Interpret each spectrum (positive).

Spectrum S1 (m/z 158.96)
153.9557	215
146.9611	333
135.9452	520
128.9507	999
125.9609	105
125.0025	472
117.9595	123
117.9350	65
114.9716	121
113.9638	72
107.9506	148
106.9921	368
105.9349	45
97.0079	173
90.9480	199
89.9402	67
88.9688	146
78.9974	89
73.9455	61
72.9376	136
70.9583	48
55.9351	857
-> Likely inorganic or metal-containing ion. Estimated probability 0.80. RT = 152 s

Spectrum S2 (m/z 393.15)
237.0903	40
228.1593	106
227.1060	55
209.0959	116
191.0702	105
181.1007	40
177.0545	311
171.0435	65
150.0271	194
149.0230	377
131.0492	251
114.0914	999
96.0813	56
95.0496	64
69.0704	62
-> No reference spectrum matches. No formula scored well. Small ions: 114.0914 C6H12NO+, 96.0813 C6H10N+, 95.0496 C6H7O+, 69.0704 C5H9+. RT = 160 s

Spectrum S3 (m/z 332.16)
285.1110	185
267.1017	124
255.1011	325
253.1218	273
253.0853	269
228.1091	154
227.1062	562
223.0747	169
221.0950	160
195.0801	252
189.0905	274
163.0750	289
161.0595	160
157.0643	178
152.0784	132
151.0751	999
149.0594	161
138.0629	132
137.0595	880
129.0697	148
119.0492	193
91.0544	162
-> Likely calcium adduct ion: CaC11H29N2O5Na+. Estimated probability 0.57. RT = 160 s

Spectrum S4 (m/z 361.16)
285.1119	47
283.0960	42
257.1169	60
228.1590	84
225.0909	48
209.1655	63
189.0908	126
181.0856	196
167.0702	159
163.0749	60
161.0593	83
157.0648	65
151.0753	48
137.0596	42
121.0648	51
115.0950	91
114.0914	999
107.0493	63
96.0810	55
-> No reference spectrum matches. No formula scored well. Small ions: 121.0648 C8H9O+, 114.0914 C6H12NO+, 107.0493 C7H7O+, 96.0810 C6H10N+. RT = 158 s

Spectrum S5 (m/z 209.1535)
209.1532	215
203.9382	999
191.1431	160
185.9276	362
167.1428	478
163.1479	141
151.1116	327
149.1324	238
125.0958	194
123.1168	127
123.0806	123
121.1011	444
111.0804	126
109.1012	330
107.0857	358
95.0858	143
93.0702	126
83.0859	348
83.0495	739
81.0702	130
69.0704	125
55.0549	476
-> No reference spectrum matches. No formula scored well. Small ions: 163.1479 C12H19+, 151.1116 C10H15O+, 149.1324 C11H17+, 123.0806 C8H11O+, 111.0804 C7H11O+, 109.1012 C8H13+, 107.0857 C8H11+, 95.0858 C7H11+, 93.0702 C7H9+, 83.0859 C6H11+, 83.0495 C5H7O+, 81.0702 C6H9+, 69.0704 C5H9+, 55.0549 C4H7+. RT = 161 s

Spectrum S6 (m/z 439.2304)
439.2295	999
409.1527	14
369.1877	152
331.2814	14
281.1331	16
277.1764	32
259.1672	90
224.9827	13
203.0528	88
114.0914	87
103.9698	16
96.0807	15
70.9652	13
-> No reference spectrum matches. No formula scored well. Small ions: 114.0914 C6H12NO+, 96.0807 C6H10N+. RT = 166 s

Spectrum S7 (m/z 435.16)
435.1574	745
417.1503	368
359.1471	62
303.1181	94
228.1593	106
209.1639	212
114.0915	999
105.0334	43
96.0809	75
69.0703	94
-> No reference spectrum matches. No formula scored well. Small ions: 114.0915 C6H12NO+, 96.0809 C6H10N+, 69.0703 C5H9+. RT = 165 s

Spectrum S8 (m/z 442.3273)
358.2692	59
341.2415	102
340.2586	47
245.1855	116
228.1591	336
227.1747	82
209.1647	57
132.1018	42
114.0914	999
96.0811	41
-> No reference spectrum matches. No formula scored well. Small ions: 114.0914 C6H12NO+. RT = 161 s

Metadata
Species: Euphorbiaceae
Instrument: Q-Exactive Plus
Preparation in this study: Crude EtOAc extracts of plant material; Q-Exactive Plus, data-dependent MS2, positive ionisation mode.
Setting: New Caledonia
Material: plant crude extract
Method: Q-Exactive Plus, ddMS2, positive mode
Extract: ethyl acetate
Dataset: New Caledonian Euphorbiaceae part1
